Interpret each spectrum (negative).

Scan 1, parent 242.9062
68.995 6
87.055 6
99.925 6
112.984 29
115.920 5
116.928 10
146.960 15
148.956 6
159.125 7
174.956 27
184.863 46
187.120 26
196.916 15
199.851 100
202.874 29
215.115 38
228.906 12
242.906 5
Reads as inorganic or metal-containing ion. The spectrum may be mixed. RT = 6.8 min Collision energy 30.

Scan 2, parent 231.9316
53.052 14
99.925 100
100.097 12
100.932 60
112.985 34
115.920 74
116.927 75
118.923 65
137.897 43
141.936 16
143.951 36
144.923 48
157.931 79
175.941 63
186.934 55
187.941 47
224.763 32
Reads as inorganic or metal-containing ion. RT = 6.8 min Collision energy 30.

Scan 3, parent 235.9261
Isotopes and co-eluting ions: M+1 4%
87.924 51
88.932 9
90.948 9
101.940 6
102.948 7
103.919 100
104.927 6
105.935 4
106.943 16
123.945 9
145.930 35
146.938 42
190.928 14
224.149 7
Reads as inorganic or metal-containing ion. RT = 6.8 min Collision energy 30.

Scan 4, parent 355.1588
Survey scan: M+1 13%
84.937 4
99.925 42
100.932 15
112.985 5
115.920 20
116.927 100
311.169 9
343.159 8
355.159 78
Reads as iron adduct ion (FeC17H31O4-). RT = 6.8 min Collision energy 30.

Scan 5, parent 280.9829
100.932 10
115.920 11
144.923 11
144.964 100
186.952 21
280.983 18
Reads as inorganic or metal-containing ion. The spectrum may be mixed. RT = 6.8 min Collision energy 30.

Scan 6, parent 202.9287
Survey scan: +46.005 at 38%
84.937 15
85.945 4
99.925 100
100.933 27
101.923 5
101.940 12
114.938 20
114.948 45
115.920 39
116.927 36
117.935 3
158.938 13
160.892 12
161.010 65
Reads as inorganic or metal-containing ion. RT = 6.8 min Collision energy 30.

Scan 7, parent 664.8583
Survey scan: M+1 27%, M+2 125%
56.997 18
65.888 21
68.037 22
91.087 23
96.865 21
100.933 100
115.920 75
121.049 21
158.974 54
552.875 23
Reads as inorganic or metal-containing ion. This scan alone may not settle the call. RT = 6.8 min Collision energy 30.

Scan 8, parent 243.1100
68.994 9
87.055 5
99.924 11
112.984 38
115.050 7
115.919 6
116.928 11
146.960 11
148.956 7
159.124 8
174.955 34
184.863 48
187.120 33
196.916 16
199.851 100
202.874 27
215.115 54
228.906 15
Mass differences fit CO to 215.115. The spectrum may be mixed. RT = 6.8 min Collision energy 30.

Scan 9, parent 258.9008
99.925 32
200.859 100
Reads as inorganic or metal-containing ion. RT = 6.8 min Collision energy 30.

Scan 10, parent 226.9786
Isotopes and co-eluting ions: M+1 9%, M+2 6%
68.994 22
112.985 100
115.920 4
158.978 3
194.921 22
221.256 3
Reads as inorganic or metal-containing ion. RT = 6.8 min Collision energy 30.

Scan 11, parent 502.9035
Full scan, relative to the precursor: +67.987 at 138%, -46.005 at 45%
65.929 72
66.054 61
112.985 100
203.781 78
Reads as inorganic or metal-containing ion. RT = 6.8 min Collision energy 30.

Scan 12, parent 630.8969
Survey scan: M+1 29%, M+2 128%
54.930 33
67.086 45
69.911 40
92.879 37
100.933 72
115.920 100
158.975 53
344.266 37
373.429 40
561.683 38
Reads as inorganic or metal-containing ion. RT = 6.8 min Collision energy 30.

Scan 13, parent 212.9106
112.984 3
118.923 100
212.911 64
Reads as inorganic or metal-containing ion. RT = 6.8 min Collision energy 30.

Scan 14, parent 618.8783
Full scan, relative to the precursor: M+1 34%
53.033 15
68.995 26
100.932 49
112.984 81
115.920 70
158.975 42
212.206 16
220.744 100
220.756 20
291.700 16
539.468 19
Reads as inorganic or metal-containing ion. RT = 6.8 min Collision energy 30.

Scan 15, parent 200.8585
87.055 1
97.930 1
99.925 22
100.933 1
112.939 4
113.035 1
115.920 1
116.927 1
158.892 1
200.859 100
Reads as inorganic or metal-containing ion. RT = 6.8 min Collision energy 30.

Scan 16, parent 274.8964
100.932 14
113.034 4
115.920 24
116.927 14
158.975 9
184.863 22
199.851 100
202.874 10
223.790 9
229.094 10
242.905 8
Reads as inorganic or metal-containing ion. RT = 6.8 min Collision energy 30.

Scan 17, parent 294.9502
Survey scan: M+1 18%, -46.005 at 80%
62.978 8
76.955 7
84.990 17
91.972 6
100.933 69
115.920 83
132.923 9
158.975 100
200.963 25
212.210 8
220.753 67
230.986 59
Reads as inorganic or metal-containing ion. RT = 6.8 min Collision energy 30.

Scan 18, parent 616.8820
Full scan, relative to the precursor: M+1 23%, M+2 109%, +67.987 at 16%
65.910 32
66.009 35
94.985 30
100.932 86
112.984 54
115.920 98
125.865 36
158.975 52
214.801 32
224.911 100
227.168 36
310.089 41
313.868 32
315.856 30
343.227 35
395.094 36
Reads as inorganic or metal-containing ion. RT = 6.8 min Collision energy 30.

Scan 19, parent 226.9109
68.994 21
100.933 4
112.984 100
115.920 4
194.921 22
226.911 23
Reads as inorganic or metal-containing ion. The spectrum may be mixed. RT = 6.8 min Collision energy 30.

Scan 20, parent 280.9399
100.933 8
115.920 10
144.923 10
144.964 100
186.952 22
Reads as inorganic or metal-containing ion. RT = 6.9 min Collision energy 30.

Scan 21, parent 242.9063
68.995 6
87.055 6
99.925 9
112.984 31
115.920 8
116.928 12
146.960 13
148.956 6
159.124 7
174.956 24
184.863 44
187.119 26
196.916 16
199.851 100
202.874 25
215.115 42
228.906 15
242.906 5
Reads as inorganic or metal-containing ion. The spectrum may be mixed. RT = 6.9 min Collision energy 30.

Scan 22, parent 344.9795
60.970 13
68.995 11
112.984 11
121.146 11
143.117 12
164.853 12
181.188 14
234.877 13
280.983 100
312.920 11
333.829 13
Reads as inorganic or metal-containing ion. RT = 6.9 min Collision energy 30.

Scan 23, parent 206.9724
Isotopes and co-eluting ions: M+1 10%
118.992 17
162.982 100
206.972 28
Reads as inorganic or metal-containing ion. RT = 6.9 min Collision energy 30.

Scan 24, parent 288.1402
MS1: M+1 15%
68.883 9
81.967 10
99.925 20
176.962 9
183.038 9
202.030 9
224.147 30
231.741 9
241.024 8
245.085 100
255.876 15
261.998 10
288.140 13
Ranked ion formulas (unconfirmed): C20H18NO- 0.14. RT = 6.9 min Collision energy 30.

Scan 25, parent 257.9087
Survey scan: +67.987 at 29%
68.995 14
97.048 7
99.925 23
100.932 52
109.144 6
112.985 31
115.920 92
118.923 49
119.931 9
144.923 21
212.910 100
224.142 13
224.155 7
Reads as inorganic or metal-containing ion. RT = 6.9 min Collision energy 30.

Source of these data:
MS platform: Thermo Q Exactive HF-X Orbitrap
Method: reversed phase C30, polarity switching
Run type: pooled QC
This injection: sample source: Plasma VLDL Fraction; chromatography: Reversed phase; Thermo Accucore C30 (150 x 2.1 mm, 2.6 µm); sec fraction: QC Pool
Dataset: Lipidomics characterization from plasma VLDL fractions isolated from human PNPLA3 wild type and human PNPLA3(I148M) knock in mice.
